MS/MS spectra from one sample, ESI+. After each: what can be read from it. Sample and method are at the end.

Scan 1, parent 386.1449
dominant: 287.0916 [C16H15O5+ loss of CH9NO4], 305.1034, 323.1154, 333.0975 [C17H17O7+ loss of 2 H2O + NH3], 333.1339, 351.1093, 369.1201, 386.1429 [C17H24NO9+ (precursor)]
intermediate: 259.0966 [C15H15O4+], 315.0865 [C17H15O6+ loss of H9NO3]
Result: Likely formula C17H20O9 ([M+NH4]+, ion C17H24NO9+). Estimated probability 0.97. tR 124 s.

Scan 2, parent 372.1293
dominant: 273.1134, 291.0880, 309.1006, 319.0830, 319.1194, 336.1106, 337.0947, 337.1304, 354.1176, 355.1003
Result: Ion formula C16H22NO9+; adduct and structure open. This scan alone may not settle the call. tR 128 s.

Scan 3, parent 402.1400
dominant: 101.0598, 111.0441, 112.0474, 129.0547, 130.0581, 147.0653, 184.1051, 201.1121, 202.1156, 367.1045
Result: Likely formula C17H20O10 ([M+NH4]+, ion C17H24NO10+). tR 128 s.

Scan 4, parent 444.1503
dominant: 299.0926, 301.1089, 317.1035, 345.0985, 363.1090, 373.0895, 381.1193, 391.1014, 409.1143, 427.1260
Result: Likely formula C19H22O11 ([M+NH4]+, ion C19H26NO11+). tR 129 s.

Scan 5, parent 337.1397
dominant: 319.1290 [C16H19N2O5+ loss of H2O], 337.1399 [C16H21N2O6+ (precursor)]
intermediate: 273.1218 [C12H19NO6+•], 275.1391 [C15H19N2O3+ loss of CH2O3], 277.1180 [C14H17N2O4+ loss of C2H4O2], 291.1331, 301.1175, 319.0921, 320.1155
minor: 291.0962
Result: Likely formula C16H20N2O6 ([M+H]+, ion C16H21N2O6+). Estimated probability 0.76. tR 129 s.

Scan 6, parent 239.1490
dominant: 89.0598 [C4H9O2+ (*CCOCCO)], 133.0860 [C6H13O3+ (*CCOCCOCCO)]
Result: Likely pentaethylene glycol, OCCOCCOCCOCCOCCO (C10H22O6, [M+H]+). Estimated probability 0.84. tR 130 s.
Possible structures for C10H22O6 [M+H]+ (probability): pentaethylene glycol, OCCOCCOCCOCCOCCO, p=0.84; other, p=0.16

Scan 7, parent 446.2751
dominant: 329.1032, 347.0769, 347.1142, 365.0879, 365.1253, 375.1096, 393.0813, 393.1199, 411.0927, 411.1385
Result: Best ion formula, uncertain: C22H40NO8+. This scan alone may not settle the call. Some main peaks are unassigned, so the spectrum may be mixed. tR 130 s.

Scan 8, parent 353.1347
dominant: 317.1113, 335.1232 [C16H19N2O6+ loss of H2O], 353.1343 [C16H21N2O7+ (precursor)]
intermediate: 289.1151 [C12H19NO7+•], 291.1339 [C15H19N2O4+ loss of CH2O3], 307.1280, 318.0988, 335.0852, 335.1600, 336.1073 [C16H18NO7+ loss of NH3]
Result: Best ion formula, uncertain: C16H21N2O7+. Estimated probability 0.60. tR 130 s.

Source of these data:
Source given for the study: environmental samples
MS platform: Q Exactive
Preparation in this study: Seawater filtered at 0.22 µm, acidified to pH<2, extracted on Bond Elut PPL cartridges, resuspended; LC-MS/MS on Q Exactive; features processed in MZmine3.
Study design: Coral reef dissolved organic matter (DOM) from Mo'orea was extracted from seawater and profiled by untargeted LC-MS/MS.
Setting: coral reef, Mo'orea
Material: seawater DOM (PPL extract)
Method: Q Exactive LC-MS/MS, PPL extract
Data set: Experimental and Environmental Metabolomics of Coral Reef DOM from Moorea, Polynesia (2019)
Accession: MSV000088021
